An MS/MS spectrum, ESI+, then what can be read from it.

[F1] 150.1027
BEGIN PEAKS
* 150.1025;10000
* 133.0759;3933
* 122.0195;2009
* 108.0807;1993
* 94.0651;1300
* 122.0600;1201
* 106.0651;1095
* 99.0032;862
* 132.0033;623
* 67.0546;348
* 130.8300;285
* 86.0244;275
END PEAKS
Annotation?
Ion C8H12N3+, likely [M+H]+ of C8H11N3; structure open. Confidence 0.87. Eluted at 0.7 min.
Possible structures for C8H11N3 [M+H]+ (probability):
  3-pyridin-2-ylpropanimidamide, N=C(N)CCc1ccccn1: 11%
  other: 89%

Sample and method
Source given for the study: environmental samples
Instrument: Q Exactive
Run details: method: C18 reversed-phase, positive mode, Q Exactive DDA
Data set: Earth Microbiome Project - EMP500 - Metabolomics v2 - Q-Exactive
